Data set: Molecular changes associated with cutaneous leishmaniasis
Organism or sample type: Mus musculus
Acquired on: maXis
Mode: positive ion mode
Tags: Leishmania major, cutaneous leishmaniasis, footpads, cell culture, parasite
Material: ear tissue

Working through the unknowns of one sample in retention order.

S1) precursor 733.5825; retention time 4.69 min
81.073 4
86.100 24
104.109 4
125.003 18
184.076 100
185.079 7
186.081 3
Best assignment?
A weak lead: SM 35:1;O3, C40H81N2O7P, [M+H]+. Estimated probability 0.68.
Annotated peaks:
m/z 184.076 C12H10NO+

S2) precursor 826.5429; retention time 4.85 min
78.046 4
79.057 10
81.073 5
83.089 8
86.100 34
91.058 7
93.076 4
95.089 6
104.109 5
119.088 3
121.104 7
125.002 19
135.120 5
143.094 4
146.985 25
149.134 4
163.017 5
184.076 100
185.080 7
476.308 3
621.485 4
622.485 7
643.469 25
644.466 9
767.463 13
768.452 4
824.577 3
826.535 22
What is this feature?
Best ion formula, uncertain: C48H77NO8P+. Estimated probability 0.74.
Annotated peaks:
m/z 826.535 precursor
m/z 767.463 C45H68O8P+ (loss of C3H9N)
m/z 184.076 C12H10NO+
m/z 146.985 C4H4O4P+

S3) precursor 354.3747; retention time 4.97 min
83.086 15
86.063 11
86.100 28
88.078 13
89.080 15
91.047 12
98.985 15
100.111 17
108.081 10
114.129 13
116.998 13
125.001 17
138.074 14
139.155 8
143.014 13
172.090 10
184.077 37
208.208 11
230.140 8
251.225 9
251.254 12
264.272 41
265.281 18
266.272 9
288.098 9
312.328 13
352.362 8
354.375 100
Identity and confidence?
Mass differences fit C3H6 to 312.328.

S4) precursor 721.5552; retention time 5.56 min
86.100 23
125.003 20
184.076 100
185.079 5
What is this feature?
The ion is C39H79NO8P+. Class: Glycerophospholipids. The selected precursor is its M+1 isotope peak. Estimated probability 0.96.

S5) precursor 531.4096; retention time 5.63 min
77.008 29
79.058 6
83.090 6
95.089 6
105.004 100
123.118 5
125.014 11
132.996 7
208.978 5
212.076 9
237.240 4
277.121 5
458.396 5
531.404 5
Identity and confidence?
The ion is C30H59O5S+. A better scan would help confirm this. Much of the strong signal is not assigned to this ion.

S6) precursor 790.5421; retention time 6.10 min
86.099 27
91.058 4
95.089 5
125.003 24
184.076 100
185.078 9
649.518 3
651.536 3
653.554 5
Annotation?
Best ion formula, uncertain: C45H77NO8P+. Estimated probability 0.86.
Annotated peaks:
m/z 653.554 C43H73O4+
m/z 184.076 C12H10NO+

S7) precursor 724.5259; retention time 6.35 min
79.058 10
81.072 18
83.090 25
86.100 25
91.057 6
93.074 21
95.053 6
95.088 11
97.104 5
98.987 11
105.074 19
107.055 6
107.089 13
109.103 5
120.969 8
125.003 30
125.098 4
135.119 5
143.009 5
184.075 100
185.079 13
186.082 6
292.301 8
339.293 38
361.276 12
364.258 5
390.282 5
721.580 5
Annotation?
Best ion formula, uncertain: C41H75NO7P+. A better scan would help confirm this. Estimated probability 0.87.
Annotated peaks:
m/z 361.276 C23H37O3+
m/z 292.301 C20H38N+
m/z 143.009 C2H8O5P+
m/z 125.098 C8H13O+
m/z 120.969 C2H2O4P+
m/z 109.103 C8H13+

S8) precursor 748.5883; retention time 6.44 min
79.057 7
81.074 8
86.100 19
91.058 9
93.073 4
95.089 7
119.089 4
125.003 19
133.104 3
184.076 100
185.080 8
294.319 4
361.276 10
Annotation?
Lipid PC 33:0 (C41H82NO8P, [M+H]+); chains and positions are not fixed. A better scan would help confirm this. Estimated probability 0.90.
Annotated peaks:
m/z 361.276 C23H37O3+
m/z 184.076 C12H10NO+

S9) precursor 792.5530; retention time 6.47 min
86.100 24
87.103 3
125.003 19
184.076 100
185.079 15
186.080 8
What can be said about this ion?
The ion is C45H79NO8P+. A better scan would help confirm this. Estimated probability 0.97.
Annotated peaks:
m/z 184.076 C12H10NO+

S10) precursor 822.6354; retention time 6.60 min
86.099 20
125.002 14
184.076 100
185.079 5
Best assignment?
Probably PC O-40:5, C48H88NO7P, as [M+H]+. Estimated probability 0.89.
Annotated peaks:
m/z 184.076 C12H10NO+

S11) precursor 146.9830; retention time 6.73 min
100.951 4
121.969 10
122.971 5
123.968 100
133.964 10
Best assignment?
Reads as inorganic or metal-containing ion. Estimated probability 0.80.

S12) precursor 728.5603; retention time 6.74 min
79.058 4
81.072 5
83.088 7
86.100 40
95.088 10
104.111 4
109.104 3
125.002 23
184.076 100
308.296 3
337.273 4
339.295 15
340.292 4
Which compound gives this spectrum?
Best ion formula, uncertain: C41H79NO7P+. A better scan would help confirm this. Estimated probability 0.74.
Annotated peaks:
m/z 337.273 C21H37O3+
m/z 184.076 C12H10NO+

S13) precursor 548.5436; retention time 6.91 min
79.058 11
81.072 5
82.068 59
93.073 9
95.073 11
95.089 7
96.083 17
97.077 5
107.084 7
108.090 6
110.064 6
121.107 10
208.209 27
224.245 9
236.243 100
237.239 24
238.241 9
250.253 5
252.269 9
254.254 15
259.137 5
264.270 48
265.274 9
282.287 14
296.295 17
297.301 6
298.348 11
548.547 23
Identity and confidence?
Best ion formula, uncertain: C36H70NO2+. Much of the strong signal is not assigned to this ion.

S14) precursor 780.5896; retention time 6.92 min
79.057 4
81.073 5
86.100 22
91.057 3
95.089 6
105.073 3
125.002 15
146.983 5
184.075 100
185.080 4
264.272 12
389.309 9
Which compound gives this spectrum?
Best ion formula, uncertain: C45H83NO7P+. Estimated probability 0.88.
Annotated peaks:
m/z 184.075 C12H10NO+

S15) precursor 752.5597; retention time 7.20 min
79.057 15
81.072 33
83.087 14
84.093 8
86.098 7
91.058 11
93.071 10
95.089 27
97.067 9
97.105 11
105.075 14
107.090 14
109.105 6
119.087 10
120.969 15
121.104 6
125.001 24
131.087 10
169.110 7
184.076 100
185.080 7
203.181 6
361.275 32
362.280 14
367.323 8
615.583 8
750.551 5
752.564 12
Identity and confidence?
Best ion formula, uncertain: C43H79NO7P+. Estimated probability 0.56.
Annotated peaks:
m/z 752.564 precursor
m/z 367.323 C23H43O3+
m/z 361.275 C23H37O3+
m/z 203.181 C15H23+
m/z 184.076 C12H10NO+
m/z 131.087 C10H11+
m/z 125.001 C2H6O4P+
m/z 120.969 C2H2O4P+
m/z 93.071 C7H9+
m/z 83.087 C6H11+

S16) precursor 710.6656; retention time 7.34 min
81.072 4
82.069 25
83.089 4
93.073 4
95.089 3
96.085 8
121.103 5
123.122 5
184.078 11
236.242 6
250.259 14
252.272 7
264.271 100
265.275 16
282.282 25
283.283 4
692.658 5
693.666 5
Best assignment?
A weak lead: Cer 44:1;O4, C44H87NO5, [M+H]+. Estimated probability 0.76.
Annotated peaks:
m/z 692.658 C44H86NO4+ (loss of H2O)
m/z 282.282 C18H36NO+
m/z 264.271 C18H34N+

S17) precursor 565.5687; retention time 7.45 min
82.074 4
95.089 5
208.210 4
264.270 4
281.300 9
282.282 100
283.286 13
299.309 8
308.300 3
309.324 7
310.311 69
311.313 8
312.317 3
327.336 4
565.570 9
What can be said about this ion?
Likely N-[2-(hexadecanoylamino)ethyl]octadecanamide, CCCCCCCCCCCCCCCCCC(=O)NCCNC(=O)CCCCCCCCCCCCCCC or a close isomer (C36H72N2O2, [M+H]+). Estimated probability 0.71.
Annotated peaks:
m/z 565.570 precursor
m/z 310.311 C20H40NO+
m/z 309.324 C20H41N2+
m/z 299.309 C18H39N2O+
m/z 282.282 C18H36NO+
m/z 264.270 C18H34N+
Ranked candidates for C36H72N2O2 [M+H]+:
N-[2-(hexadecanoylamino)ethyl]octadecanamide, CCCCCCCCCCCCCCCCCC(=O)NCCNC(=O)CCCCCCCCCCCCCCC 0.71
none of these 0.29

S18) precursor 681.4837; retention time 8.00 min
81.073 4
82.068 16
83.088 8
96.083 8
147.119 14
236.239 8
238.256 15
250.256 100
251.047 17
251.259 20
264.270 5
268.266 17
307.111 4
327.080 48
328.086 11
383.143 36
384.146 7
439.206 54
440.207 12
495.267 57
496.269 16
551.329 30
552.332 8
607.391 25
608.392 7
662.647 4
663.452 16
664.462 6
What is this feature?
Best ion formula, uncertain: C42H67NO4P+. The selected precursor is its M+1 isotope peak. Estimated probability 0.63.

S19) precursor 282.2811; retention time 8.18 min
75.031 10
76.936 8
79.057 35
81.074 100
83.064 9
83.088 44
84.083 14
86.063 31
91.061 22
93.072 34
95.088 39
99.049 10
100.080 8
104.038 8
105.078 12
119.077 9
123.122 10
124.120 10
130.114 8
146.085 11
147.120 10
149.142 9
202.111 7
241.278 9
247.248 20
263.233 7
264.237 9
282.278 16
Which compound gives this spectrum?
Unassigned.
